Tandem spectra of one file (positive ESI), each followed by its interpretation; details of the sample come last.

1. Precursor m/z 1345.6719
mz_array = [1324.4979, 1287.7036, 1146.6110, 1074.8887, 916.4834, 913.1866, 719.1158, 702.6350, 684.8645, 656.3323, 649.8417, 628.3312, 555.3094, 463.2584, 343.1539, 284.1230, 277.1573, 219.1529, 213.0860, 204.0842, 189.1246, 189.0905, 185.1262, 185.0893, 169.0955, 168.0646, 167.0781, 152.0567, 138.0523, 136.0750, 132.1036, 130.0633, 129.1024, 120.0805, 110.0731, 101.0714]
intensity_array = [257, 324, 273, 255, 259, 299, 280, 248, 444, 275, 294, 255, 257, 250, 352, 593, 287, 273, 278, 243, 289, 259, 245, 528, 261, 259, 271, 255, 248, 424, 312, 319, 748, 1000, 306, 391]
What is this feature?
Low-mass fragments fit 101.0714 C4H9N2O+. No confident formula. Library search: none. It comes off at 7.1 min.

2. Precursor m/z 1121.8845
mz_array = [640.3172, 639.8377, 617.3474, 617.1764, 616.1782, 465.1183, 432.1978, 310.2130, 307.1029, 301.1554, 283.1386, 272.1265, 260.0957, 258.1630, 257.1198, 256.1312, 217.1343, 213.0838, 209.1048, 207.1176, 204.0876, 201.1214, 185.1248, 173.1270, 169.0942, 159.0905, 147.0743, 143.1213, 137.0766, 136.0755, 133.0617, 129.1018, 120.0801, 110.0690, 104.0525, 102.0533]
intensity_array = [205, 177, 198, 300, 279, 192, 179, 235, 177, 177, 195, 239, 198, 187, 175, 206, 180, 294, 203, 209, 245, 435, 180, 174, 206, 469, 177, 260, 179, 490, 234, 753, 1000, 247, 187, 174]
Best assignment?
Low-mass fragments fit 102.0533 C4H8NO2+. No confident formula. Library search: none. It comes off at 7.2 min.

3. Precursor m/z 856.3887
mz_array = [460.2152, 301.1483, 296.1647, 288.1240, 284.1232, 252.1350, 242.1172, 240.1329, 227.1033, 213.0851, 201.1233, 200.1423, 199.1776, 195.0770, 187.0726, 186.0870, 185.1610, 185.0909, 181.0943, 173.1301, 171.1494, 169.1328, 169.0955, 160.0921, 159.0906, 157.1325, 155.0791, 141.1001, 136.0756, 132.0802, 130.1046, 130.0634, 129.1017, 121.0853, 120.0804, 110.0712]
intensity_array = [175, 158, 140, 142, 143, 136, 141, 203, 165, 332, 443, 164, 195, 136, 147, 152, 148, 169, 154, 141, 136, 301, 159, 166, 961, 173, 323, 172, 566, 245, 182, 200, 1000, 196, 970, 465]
label = ["", "", "", "", "", "", "C15H16NO2+", "C11H18N3O3+", "", "", "C9H17N2O3+", "C14H18N+", "", "C9H11N2O3+", "C8H7N6+", "C7H12N3O3+", "", "C8H13N2O3+", "", "", "C9H19N2O+", "C9H17N2O+", "", "", "C10H11N2+", "C8H17N2O+", "", "", "C8H10NO+", "C9H10N+", "", "C9H8N+", "", "", "", "C5H8N3+"]
Best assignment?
Best ion formula, uncertain: C44H54N7O11+. It comes off at 7.1 min.

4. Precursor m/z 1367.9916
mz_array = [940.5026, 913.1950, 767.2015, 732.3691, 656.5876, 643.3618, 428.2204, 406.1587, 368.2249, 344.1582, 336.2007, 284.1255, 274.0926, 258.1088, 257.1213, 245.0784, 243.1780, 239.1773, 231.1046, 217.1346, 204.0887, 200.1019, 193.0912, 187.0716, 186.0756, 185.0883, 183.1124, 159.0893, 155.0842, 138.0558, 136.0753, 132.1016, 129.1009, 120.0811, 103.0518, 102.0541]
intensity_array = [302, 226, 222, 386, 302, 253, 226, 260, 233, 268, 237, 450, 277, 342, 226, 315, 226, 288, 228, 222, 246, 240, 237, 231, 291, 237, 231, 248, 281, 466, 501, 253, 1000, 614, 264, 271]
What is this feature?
Low-mass fragments fit 138.0558 C7H8NO2+, 102.0541 C4H8NO2+. No confident formula. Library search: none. It comes off at 7.1 min.

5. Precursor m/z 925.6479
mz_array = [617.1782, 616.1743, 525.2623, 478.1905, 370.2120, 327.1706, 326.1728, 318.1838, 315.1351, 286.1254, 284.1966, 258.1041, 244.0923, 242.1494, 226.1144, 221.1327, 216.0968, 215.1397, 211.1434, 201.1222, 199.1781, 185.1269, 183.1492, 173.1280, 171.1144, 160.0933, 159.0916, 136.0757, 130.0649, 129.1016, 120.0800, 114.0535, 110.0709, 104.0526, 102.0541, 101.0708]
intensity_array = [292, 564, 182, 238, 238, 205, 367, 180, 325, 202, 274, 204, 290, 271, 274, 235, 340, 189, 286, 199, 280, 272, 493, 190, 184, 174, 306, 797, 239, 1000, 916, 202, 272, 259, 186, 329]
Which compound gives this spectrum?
Low-mass fragments fit 130.0649 C9H8N+, 102.0541 C4H8NO2+, 101.0708 C4H9N2O+. Possible markers: 130.0649 (indole methylene). No confident formula. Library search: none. It comes off at 7.3 min.

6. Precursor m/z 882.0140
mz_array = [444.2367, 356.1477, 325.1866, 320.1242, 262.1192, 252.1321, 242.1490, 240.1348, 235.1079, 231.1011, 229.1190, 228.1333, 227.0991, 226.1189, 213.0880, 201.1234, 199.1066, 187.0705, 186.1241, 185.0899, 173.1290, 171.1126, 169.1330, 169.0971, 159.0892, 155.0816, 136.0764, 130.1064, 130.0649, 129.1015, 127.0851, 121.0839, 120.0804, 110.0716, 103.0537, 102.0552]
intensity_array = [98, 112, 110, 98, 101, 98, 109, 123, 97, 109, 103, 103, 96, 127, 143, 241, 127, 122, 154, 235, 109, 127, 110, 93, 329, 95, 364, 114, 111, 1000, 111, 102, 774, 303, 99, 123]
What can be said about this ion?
Low-mass fragments fit 136.0764 C8H10NO+, 130.0649 C9H8N+, 103.0537 C8H7+, 102.0552 C4H8NO2+. Possible markers: 136.0764 (tyrosine immonium). No confident formula. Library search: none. It comes off at 7.1 min.

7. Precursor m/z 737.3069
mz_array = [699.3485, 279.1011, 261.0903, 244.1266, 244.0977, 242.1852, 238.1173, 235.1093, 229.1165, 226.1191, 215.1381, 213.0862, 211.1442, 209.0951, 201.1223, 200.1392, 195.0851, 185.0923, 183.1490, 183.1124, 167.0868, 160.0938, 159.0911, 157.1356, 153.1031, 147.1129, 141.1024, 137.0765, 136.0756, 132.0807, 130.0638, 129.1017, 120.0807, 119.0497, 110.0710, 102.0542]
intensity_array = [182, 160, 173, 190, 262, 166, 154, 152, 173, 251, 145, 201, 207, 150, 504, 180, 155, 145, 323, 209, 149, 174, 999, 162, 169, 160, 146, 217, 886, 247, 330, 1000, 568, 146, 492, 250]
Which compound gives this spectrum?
Low-mass fragments fit 153.1031 C8H13N2O+, 132.0807 C9H10N+, 102.0542 C4H8NO2+. No confident formula. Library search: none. It comes off at 7.2 min.

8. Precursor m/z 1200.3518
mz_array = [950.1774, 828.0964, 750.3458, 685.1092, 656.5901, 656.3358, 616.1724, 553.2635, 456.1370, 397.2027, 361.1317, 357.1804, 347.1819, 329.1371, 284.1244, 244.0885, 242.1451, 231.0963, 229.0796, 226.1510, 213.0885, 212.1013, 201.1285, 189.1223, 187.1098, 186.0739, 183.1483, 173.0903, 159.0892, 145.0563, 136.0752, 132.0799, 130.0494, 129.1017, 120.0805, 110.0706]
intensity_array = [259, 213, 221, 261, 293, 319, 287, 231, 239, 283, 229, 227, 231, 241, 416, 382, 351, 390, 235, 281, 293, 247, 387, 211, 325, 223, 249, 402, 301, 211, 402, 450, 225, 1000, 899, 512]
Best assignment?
Low-mass fragments fit 130.0494 C5H8NO3+. No confident formula. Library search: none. It comes off at 7.2 min.

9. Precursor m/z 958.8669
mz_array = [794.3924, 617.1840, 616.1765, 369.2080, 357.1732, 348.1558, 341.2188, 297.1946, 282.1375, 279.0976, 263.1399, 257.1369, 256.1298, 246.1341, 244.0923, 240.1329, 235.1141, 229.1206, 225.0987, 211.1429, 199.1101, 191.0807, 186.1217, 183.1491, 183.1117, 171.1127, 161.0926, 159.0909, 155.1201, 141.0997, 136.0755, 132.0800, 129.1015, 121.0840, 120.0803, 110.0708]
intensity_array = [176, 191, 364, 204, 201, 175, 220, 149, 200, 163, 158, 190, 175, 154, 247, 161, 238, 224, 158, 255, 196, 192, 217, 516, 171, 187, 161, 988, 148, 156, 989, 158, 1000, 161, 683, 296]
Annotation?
Low-mass fragments fit 132.0800 C9H10N+. No confident formula. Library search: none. It comes off at 7.2 min.

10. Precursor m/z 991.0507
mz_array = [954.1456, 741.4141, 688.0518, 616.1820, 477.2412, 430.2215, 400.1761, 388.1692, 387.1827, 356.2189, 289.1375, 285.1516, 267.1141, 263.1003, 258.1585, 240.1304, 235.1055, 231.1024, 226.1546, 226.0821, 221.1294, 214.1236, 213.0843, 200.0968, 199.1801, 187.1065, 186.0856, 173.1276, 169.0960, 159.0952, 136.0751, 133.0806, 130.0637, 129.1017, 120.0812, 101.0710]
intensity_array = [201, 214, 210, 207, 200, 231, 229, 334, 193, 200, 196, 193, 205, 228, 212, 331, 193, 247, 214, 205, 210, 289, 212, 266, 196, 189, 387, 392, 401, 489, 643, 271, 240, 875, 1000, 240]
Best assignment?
Low-mass fragments fit 101.0710 C4H9N2O+. No confident formula. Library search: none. It comes off at 7.6 min.

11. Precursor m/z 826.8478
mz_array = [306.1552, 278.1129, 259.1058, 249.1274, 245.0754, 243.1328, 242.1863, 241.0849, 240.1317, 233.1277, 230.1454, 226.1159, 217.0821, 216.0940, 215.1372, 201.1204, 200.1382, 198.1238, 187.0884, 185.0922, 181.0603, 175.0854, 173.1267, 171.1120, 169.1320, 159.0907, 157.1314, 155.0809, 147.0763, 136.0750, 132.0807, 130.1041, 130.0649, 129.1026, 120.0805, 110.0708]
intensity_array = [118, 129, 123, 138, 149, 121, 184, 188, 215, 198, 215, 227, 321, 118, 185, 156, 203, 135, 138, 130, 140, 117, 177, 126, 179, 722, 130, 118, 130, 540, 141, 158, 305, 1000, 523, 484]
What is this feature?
Low-mass fragments fit 132.0807 C9H10N+, 130.0649 C9H8N+. Possible markers: 130.0649 (indole methylene). No confident formula. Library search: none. It comes off at 7.9 min.

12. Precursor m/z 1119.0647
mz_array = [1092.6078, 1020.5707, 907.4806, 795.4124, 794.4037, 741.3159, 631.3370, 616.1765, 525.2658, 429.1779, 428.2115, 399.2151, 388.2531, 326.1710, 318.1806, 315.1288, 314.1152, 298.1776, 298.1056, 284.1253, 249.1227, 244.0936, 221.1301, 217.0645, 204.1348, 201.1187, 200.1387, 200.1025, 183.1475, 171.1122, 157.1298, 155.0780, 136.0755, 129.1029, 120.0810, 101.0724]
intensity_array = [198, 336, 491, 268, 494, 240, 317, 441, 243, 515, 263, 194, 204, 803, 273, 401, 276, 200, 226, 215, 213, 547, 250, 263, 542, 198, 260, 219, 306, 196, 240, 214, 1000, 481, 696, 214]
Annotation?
No confident formula. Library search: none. It comes off at 7.6 min.

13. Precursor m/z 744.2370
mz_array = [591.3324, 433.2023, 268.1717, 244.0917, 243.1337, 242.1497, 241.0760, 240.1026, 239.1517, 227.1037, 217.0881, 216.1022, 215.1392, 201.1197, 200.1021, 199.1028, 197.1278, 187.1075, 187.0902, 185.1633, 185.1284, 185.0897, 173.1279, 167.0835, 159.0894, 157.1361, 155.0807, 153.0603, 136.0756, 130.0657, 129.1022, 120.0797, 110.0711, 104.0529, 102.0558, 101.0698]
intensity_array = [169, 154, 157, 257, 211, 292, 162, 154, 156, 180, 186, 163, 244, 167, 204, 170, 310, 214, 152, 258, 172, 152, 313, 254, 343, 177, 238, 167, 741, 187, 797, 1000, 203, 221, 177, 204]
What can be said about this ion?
Low-mass fragments fit 130.0657 C9H8N+, 102.0558 C4H8NO2+, 101.0698 C4H9N2O+. Possible markers: 130.0657 (indole methylene). No confident formula. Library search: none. It comes off at 7.6 min.

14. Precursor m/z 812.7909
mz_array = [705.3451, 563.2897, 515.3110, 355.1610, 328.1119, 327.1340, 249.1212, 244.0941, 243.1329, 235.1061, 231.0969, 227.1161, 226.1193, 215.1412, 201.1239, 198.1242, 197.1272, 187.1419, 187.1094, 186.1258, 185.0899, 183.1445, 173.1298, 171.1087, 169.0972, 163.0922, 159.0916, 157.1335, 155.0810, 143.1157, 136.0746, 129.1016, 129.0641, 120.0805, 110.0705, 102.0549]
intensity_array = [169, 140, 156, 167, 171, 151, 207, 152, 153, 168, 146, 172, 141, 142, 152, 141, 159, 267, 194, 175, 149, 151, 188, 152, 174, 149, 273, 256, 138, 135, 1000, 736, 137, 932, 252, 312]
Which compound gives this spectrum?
Low-mass fragments fit 102.0549 C4H8NO2+. No confident formula. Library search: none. It comes off at 7.7 min.

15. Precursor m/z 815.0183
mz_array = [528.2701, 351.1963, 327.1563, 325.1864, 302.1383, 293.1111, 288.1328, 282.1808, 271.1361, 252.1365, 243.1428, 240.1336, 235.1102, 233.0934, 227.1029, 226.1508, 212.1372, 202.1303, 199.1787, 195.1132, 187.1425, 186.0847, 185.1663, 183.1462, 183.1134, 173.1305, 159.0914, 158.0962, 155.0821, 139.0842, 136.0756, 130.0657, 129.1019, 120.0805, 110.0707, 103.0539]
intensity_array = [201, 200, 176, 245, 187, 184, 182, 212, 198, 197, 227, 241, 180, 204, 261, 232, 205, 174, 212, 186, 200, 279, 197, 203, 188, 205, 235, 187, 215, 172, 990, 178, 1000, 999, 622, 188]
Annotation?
Low-mass fragments fit 158.0962 C11H12N+, 130.0657 C9H8N+, 103.0539 C8H7+. Possible markers: 130.0657 (indole methylene). No confident formula. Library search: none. It comes off at 7.6 min.

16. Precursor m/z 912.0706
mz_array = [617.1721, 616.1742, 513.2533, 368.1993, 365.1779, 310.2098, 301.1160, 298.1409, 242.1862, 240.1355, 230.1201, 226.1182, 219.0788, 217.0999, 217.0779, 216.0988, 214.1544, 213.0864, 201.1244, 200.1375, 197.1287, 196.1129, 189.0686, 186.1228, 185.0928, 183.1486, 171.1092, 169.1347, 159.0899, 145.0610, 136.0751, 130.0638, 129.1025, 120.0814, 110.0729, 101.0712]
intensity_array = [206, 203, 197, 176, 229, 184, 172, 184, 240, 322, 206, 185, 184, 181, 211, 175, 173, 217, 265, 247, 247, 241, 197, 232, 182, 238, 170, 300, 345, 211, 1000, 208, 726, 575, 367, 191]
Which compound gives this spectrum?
Low-mass fragments fit 101.0712 C4H9N2O+. No confident formula. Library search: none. It comes off at 7.6 min.

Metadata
Organism or sample type: Homo sapiens
MS platform: maXis
Material: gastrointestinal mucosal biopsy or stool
Method: aqueous extract, maXis
Dataset: Human dataset
MassIVE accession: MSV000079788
